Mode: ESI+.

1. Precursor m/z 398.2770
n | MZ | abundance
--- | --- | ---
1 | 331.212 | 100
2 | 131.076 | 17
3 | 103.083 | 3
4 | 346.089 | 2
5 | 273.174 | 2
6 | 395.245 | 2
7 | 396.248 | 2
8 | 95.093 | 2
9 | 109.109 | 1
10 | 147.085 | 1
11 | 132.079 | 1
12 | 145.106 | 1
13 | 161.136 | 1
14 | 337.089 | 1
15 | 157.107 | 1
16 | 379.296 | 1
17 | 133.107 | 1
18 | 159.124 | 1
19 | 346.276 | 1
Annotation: Ion C18H40NO8+, likely [M+NH4]+ of C18H36O8; structure open. Another ion of the same compound would help confirm this. Estimated probability 0.79. It comes off at 4.5 min.
Assigned peaks: 331.212 = C17H31O6+

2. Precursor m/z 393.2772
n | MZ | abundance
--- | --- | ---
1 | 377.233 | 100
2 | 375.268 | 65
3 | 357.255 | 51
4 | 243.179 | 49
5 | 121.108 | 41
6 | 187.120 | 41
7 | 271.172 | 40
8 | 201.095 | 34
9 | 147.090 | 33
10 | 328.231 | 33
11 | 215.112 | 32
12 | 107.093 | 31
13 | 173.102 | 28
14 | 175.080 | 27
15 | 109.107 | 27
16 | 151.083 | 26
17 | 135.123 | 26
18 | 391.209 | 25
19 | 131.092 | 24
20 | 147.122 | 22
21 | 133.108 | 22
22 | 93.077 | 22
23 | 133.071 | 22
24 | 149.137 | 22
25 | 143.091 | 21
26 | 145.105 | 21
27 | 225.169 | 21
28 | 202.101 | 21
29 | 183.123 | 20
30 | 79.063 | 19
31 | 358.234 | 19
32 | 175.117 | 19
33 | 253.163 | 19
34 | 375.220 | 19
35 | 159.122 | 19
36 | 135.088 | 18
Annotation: Mass differences fit H2O to 375.268, 2 H2O to 357.255. No confident formula. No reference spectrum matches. It comes off at 4.7 min.

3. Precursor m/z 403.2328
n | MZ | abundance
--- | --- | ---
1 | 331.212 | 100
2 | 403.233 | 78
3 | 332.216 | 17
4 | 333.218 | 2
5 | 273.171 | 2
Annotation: Ion C18H36NaO8+, likely [M+Na]+ of C18H36O8; structure open. Estimated probability 0.85. It comes off at 4.4 min.
Possible structures for C18H36O8 [M+Na]+ (probability): CC(O)COC(C)COC(C)COC(C)COC(C)COCCC(=O)O 0.30 | CCC(C)COCCOCCOCCOCCOCCOCCC(=O)O 0.12 | CC(O)COC(C)COC(C)COC(C)COC(C)COC(C)C(=O)O (in silico) 0.03 | other 0.55

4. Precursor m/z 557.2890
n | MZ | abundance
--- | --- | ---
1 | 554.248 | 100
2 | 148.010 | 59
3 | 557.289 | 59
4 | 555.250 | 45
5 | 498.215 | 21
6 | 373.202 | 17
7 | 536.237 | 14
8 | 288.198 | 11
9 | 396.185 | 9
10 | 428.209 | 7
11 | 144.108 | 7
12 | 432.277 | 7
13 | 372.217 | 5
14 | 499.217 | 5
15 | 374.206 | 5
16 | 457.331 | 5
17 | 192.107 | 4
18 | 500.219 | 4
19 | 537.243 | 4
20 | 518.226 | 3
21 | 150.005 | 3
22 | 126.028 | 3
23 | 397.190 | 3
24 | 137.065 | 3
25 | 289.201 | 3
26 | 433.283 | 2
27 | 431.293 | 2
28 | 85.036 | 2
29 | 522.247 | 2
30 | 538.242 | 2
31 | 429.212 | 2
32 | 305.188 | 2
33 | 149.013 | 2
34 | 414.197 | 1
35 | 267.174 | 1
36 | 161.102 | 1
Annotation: Best ion formula, uncertain: C25H46N2NaO8S+. Another ion of the same compound would help confirm this. It comes off at 4.6 min.

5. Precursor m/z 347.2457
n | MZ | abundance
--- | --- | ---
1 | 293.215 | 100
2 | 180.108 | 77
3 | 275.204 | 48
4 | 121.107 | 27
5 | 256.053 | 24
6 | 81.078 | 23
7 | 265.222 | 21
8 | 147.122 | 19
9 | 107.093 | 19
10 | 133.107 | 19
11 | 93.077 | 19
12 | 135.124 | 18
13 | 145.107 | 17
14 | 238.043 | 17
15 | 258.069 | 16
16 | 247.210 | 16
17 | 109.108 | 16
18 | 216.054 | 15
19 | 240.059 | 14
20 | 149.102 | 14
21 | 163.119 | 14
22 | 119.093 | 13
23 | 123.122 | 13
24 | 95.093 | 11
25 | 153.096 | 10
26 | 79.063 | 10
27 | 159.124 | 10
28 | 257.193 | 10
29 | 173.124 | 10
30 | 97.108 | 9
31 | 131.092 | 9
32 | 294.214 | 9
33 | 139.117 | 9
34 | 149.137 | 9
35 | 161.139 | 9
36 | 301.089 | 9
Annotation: Ion C18H35O6+, likely [M+H]+ of C18H34O6; structure open. Some main peaks are unassigned, so the spectrum may be mixed. It comes off at 4.8 min.

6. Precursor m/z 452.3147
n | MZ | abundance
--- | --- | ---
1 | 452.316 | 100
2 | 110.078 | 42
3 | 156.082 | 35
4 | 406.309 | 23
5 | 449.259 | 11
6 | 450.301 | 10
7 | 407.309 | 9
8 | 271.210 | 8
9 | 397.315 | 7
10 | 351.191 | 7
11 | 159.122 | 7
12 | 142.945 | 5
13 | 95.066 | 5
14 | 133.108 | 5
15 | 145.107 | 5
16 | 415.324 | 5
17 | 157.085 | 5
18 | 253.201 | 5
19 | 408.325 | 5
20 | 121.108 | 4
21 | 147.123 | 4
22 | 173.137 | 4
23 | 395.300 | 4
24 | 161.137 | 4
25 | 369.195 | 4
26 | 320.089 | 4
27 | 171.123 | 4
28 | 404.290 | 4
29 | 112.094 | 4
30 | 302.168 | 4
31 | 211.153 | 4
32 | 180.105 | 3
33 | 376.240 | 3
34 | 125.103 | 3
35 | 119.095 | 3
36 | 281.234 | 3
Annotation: The ion is C24H42N3O5+. A better scan would help confirm this. It comes off at 4.6 min.

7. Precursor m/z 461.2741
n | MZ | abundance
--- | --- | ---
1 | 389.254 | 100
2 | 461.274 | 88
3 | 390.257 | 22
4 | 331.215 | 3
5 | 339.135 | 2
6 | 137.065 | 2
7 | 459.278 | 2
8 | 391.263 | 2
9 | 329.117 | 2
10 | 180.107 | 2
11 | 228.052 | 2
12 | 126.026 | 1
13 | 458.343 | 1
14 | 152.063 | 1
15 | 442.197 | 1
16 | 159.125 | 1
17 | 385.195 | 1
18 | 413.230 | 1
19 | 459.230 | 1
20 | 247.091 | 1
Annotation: Ion C21H42NaO9+, likely [M+Na]+ of C21H42O9; structure open. A better scan would help confirm this. Estimated probability 0.91. It comes off at 4.7 min.
Possible structures for C21H42O9 [M+Na]+ (probability): CCCCCCOCCOCCOCCOCCOCCOCCOCCC(=O)O 0.35 | CC(O)COC(C)COC(C)COC(C)COC(C)COC(C)COCCC(=O)O 0.15 | other 0.50

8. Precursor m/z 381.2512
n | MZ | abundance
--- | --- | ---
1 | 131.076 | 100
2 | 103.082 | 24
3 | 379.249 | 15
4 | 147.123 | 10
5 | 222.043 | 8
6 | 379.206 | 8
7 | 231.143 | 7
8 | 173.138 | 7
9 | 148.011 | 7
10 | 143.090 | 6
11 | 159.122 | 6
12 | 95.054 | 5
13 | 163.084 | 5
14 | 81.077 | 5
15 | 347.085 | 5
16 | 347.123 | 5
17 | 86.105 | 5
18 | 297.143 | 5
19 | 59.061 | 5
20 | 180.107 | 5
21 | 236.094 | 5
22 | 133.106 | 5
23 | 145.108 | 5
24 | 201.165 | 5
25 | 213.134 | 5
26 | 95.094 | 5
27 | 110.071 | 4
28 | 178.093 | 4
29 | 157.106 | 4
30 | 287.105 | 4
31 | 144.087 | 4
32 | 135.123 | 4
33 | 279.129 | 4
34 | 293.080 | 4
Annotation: Best ion formula, uncertain: C18H37O8+. Another ion of the same compound would help confirm this. Some main peaks are unassigned, so the spectrum may be mixed. It comes off at 4.4 min.

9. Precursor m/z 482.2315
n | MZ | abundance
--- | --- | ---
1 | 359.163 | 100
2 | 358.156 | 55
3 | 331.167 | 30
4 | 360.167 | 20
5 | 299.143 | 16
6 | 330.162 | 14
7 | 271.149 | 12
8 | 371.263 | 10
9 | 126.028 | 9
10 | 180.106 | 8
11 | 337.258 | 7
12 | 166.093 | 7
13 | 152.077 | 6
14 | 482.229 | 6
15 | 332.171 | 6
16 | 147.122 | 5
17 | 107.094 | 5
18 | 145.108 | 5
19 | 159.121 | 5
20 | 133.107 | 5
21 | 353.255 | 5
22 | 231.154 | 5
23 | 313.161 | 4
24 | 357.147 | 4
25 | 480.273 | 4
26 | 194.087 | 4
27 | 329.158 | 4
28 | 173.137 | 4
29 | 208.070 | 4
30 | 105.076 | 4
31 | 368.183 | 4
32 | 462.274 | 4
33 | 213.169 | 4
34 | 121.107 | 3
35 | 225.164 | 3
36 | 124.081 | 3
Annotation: Ion C26H32N3O6+, likely [M+H]+ of C26H31N3O6; structure open. Class: Tetrapyrroles and derivatives. Estimated probability 0.76. It comes off at 4.7 min.
Assigned peaks: 271.149 = C21H19+ | 313.161 = C23H21O+ | 330.162 = C21H20N3O+ | 331.167 = C18H23N2O4+ | 357.147 = C19H21N2O5+ | 482.229 = C26H32N3O6+ (precursor)

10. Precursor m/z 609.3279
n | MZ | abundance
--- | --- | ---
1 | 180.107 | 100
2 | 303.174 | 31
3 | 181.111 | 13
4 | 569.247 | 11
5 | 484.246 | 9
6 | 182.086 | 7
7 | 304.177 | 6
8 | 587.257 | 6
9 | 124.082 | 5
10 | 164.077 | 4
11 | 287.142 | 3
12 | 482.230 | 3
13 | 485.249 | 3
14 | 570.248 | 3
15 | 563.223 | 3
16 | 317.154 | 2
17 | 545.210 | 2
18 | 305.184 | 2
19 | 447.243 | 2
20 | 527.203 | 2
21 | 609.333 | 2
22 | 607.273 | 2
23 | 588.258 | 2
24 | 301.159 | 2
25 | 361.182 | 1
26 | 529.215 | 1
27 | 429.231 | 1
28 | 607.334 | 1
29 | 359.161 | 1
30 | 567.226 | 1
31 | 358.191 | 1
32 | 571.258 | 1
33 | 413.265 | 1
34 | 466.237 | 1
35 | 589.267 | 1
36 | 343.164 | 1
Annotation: Ion C33H45N4O7+, likely [M+H]+ of C33H44N4O7; structure open. It comes off at 4.8 min.

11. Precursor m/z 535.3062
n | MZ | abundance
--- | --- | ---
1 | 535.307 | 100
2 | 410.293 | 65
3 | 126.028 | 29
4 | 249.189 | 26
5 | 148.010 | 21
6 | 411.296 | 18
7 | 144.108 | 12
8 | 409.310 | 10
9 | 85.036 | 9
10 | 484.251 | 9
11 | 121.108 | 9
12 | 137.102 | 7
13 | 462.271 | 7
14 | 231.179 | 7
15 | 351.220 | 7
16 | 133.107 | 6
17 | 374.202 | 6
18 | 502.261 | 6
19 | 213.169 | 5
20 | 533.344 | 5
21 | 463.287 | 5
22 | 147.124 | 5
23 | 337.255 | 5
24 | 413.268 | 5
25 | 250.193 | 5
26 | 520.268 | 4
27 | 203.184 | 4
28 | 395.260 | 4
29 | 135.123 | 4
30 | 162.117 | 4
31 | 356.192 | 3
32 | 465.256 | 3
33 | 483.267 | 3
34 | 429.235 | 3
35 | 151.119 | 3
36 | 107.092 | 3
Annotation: Best ion formula, uncertain: C25H47N2O8S+. Estimated probability 0.64. It comes off at 4.6 min.
Possible structures for C25H46N2O8S [M+H]+ (probability): C[N+](C)(C)CC(CC(=O)[O-])OC(=O)CCCCCCCC=CCCCCCC(=O)NCCS(=O)(=O)O (in silico) 0.22 | other 0.78
Assigned peaks: 203.184 = C12H27S+ | 213.169 = C13H25S+ | 231.179 = C13H27OS+ | 249.189 = C13H29O2S+ | 356.192 = C18H30NO4S+ | 374.202 = C18H32NO5S+ | 429.235 = C22H37O6S+ | 465.256 = C22H41O8S+ | 535.307 = C25H47N2O8S+ (precursor)

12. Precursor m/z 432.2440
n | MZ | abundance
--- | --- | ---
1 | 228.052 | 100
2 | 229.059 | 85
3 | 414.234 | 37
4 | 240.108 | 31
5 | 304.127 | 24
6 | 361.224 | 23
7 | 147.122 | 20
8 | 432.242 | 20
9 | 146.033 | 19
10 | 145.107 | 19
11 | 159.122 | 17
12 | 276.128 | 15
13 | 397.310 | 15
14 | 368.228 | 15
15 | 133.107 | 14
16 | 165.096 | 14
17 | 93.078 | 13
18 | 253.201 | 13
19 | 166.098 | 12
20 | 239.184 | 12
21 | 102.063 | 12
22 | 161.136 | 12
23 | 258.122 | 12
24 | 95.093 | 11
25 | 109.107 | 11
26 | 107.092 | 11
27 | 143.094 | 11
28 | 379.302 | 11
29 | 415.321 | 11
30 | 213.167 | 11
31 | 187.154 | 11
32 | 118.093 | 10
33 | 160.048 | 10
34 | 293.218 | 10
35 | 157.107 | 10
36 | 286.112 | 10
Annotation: Mass differences fit H2O to 414.234, CH2O2 + H2O to 368.228. No confident formula. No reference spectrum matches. It comes off at 4.6 min.

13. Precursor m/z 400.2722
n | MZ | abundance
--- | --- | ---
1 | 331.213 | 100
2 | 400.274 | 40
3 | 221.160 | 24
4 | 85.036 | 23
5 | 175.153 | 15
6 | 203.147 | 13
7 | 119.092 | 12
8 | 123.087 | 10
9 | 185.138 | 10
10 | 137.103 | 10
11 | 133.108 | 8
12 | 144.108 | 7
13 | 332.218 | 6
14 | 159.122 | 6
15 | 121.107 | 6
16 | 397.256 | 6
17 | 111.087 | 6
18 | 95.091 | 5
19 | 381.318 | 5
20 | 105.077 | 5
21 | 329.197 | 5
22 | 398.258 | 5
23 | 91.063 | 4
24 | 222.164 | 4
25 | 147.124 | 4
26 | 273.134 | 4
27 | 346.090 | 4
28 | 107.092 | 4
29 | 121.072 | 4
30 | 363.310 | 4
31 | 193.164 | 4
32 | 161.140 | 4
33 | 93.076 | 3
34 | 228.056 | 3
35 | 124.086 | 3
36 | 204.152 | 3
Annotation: The ion is C21H38NO6+. It comes off at 4.7 min.

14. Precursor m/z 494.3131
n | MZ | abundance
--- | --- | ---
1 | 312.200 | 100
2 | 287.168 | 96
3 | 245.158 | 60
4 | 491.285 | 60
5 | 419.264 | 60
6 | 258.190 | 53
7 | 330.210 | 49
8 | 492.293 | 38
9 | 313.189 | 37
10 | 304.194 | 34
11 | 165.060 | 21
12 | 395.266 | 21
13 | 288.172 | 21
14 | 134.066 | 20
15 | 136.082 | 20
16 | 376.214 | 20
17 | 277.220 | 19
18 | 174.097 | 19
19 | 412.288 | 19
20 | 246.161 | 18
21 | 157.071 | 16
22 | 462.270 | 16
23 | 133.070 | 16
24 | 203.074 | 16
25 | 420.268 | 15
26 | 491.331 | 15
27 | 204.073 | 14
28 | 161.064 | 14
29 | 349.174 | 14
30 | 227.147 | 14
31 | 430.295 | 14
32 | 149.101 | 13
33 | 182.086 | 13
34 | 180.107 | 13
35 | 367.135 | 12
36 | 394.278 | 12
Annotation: Best ion formula, uncertain: C27H44NO7+. The call may need more than this one scan. It comes off at 4.7 min.

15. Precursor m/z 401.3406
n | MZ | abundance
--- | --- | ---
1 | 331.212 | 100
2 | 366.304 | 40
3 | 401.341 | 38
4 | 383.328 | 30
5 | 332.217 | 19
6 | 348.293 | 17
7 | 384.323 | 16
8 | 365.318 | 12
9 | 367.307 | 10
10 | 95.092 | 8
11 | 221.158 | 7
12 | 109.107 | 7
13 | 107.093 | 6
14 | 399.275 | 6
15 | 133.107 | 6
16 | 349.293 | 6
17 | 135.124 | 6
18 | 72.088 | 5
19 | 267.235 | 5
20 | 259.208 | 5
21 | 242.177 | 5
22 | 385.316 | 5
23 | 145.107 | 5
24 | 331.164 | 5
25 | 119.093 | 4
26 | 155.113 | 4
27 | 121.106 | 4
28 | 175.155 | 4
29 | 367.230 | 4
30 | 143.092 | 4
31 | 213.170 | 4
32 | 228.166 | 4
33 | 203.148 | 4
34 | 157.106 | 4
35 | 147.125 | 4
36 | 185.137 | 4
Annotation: Ion C22H45N2O4+, likely [M+H]+ of C22H44N2O4; structure open. It comes off at 4.7 min.

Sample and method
Sample origin: Mus musculus
Instrument: impact
Study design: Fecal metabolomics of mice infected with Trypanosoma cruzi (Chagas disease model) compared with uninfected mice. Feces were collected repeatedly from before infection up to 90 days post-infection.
Run details: infection phase: post; method: LC-MS C18 positive ESI, maXis Impact; treatment: Trypanosoma cruzi infection (CL+Luc); time: day 35 post-infection; health: Chagas disease (infected); material: feces; extract: 50% methanol; latitude and longitude as deposited: 32.84 N, 117.26 W
MassIVE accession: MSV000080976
